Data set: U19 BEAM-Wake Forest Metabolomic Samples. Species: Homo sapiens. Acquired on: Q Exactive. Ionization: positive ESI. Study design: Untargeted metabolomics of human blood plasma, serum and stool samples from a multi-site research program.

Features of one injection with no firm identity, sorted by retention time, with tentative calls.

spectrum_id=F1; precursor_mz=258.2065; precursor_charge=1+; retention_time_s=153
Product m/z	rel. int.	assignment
99.0441	10	C5H7O2+
101.0598	10	C5H9O2+
111.0806	31	C7H11O+
117.0701	16	C9H9+
177.0912	10
195.1021	12
205.0862	9
223.0966	11
240.1958	45	C14H26NO2+
258.2063	100	C14H28NO3+ (precursor)
Interpretation: Ion C14H28NO3+, likely [M+H]+ of C14H27NO3; structure open. Confidence 0.88.
Ranked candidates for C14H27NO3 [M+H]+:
- 12% CC1NC(CCCCCCCC(=O)O)CCC1O
- 88% not listed

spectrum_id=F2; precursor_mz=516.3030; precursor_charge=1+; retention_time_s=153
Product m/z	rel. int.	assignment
69.0338	16	C4H5O+
83.0493	12	C5H7O+
86.0965	12
87.0441	39	C4H7O2+
89.0597	100	C4H9O2+
99.0441	41	C5H7O2+
111.0442	23	C6H7O2+
125.0600	11	C7H9O2+
133.0862	50	C6H13O3+
155.0704	19	C8H11O3+
Interpretation: Ion formula probably C22H46NO12+. Confidence 0.69.
Ranked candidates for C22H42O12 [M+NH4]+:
- 28% OCCOCCOCCOCCOC1COC2C(OCCOCCOCCOCCO)COC12
- 6% O=C(CCCCC(=O)OCCOCCOCCOCCO)OCCOCCOCCOCCO
- 3% OCCOCCOCCOCCOCCOC1COC2C(OCCOCCOCCO)COC12 (in silico)
- 63% not listed

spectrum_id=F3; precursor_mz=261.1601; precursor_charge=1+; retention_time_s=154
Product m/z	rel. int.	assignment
121.1014	100	C9H13+
130.0866	43	C6H12NO2+
144.0811	77	C10H10N+
160.0757	54	C10H10NO+
163.1118	43	C11H15O+
191.1070	42	C12H15O2+
202.0868	62	C12H12NO2+
209.1540	46
227.1279	65
261.1599	49	C15H21N2O2+ (precursor)
Interpretation: Tentatively COC(=O)C(Cc1c[nH]c2ccccc12)[N+](C)(C)C (C15H21N2O2, [M]+). This scan alone may not settle the call. Confidence 0.51.
Ranked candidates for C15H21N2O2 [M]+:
- 51% COC(=O)C(Cc1c[nH]c2ccccc12)[N+](C)(C)C
- 49% not listed

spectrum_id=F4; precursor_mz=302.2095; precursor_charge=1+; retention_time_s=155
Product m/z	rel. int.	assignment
85.0285	8	C4H5O2+
86.0965	54	C5H12N+
112.0758	8	C6H10NO+
132.1022	15	C6H14NO2+
143.1182	100	C7H15N2O+
144.1215	8
171.1128	18	C8H15N2O2+
180.1022	22
247.0263	10
267.1227	17
Interpretation: Ion formula probably C14H28N3O4+. Confidence 0.69.

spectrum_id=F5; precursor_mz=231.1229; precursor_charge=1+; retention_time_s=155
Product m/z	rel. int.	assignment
55.0547	24	C4H7+
83.0856	100	C6H11+
111.0806	51	C7H11O+
121.1014	16	C9H13+
135.1171	17	C10H15+
157.0860	39	C8H13O3+
175.0967	56	C8H15O4+
184.1700	17
213.1124	39	C11H17O4+
231.1228	43	C11H19O5+ (precursor)
Interpretation: Ion C11H19O5+, likely [M+H]+ of C11H18O5; structure open. Confidence 0.87.
Ranked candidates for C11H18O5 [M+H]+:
- 28% 8-(oxiran-2-ylmethoxy)-8-oxooctanoic acid, O=C(O)CCCCCCC(=O)OCC1CO1
- 72% not listed

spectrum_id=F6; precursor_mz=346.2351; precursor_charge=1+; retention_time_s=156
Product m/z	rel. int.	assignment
74.0603	9	C3H8NO+
86.0965	43	C5H12N+
101.0711	14	C4H9N2O+
107.0492	21	C7H7O+
143.1182	7	C7H15N2O+
149.0964	10	C10H13O+
187.1445	100	C9H19N2O2+
188.1481	9
209.1176	11
215.1391	24	C10H19N2O3+
Interpretation: Ion C16H32N3O5+, likely [M+H]+ of C16H31N3O5; structure open. Class: Polypeptides. Confidence 0.84.

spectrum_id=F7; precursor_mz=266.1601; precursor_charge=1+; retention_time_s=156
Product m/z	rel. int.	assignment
83.0856	48	C6H11+
111.0806	31	C7H11O+
121.1014	17	C9H13+
157.0860	40	C8H13O3+
167.1068	24	C10H15O2+
175.0967	51	C8H15O4+
185.1176	16	C10H17O3+
213.1124	100	C11H17O4+
214.1158	13
231.1228	88	C11H19O5+
Interpretation: A weak lead: MG 8:1;O2, C11H20O6, [M+NH4]+. Confidence 0.79.

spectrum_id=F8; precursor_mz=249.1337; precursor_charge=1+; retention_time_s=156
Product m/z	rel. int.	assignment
55.0547	25	C4H7+
83.0856	100	C6H11+
111.0806	54	C7H11O+
121.1014	23	C9H13+
135.1171	62	C10H15+
149.0963	19	C10H13O+
157.0860	44	C8H13O3+
175.0967	63	C8H15O4+
213.1124	79	C11H17O4+
231.1227	39	C11H19O5+
Interpretation: A weak lead: MG 8:1;O2, C11H20O6, [M+H]+. Confidence 0.55.
